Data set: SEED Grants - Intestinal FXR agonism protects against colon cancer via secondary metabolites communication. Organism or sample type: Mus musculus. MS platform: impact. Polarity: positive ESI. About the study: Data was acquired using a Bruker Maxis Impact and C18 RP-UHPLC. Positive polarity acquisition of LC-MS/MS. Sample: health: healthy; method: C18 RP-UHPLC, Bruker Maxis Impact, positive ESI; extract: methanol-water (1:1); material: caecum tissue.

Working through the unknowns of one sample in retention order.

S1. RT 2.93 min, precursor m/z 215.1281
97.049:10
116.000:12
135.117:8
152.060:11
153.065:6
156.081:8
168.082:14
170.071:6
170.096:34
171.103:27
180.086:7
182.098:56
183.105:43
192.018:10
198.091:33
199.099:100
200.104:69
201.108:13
Fragments with one fitting formula: 170.096 C12H12N+, 156.081 C11H10N+, 135.117 C10H15+.

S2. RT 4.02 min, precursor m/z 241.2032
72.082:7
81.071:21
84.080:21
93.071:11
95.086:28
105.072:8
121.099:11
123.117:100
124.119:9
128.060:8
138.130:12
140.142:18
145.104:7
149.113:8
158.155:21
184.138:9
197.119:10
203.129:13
Fragments with one fitting formula: 140.142 C9H18N+, 84.080 C5H10N+.

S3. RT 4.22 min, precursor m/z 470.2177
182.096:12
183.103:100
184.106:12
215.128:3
Ranked ion formulas (unconfirmed): C21H37NNaO7S+ 0.22.

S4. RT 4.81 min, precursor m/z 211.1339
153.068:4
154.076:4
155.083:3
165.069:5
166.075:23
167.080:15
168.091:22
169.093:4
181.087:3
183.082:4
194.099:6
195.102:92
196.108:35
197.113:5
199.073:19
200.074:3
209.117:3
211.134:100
Neutral losses: C2H7N to 166.075. Ranked ion formulas (unconfirmed): C12H19O3+ 0.10.

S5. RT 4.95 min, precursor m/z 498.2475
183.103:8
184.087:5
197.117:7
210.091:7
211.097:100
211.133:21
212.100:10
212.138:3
Ranked ion formulas (unconfirmed): C26H37NNaO7+ 0.09.

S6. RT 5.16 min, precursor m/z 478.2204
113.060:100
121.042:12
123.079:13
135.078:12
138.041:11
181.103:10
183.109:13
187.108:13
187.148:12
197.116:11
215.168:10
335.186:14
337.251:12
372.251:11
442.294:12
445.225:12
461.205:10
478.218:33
Ranked ion formulas (unconfirmed): C20H36N3O8S+ 0.08.

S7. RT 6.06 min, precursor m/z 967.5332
210.127:5 [C15H16N+]
211.134:58 [C12H19O3+]
212.137:7
483.262:8
484.270:100
485.273:32
486.276:6
A weak lead: LPS 15:0, C21H42NO9P, [2M+H]+. This ion alone may not settle the call.

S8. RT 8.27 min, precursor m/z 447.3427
95.087:2
123.081:4
132.099:2
150.067:5
151.074:100 [C9H11O2+]
151.107:2
152.079:11
164.080:3
175.109:2
177.089:9
189.090:3
191.106:27 [C12H15O2+]
192.109:3
205.120:8 [C13H17O2+]
400.342:3
428.325:3
[M+H]+ of C28H46O4; a weak lead is 13'-Carboxy-gamma-tocopherol, Cc1c(O)cc2c(c1C)OC(C)(CCCC(C)CCCC(C)CCCC(C)C(=O)O)CC2 or something close to it. Class: Prenol lipids.
Chance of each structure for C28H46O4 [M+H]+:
- 53% 13'-Carboxy-gamma-tocopherol, Cc1c(O)cc2c(c1C)OC(C)(CCCC(C)CCCC(C)CCCC(C)C(=O)O)CC2
- 11% CC1=C(C)C(=O)C(CCC(C)CCCC(C)CCCC(C)CCCC(C)C(=O)O)=CC1=O
- 3% COc1cc(C)c2c(c1)CCC(C)(CCCC(C)CCCC(C)CCCC(C)C(=O)O)O2
- 33% other
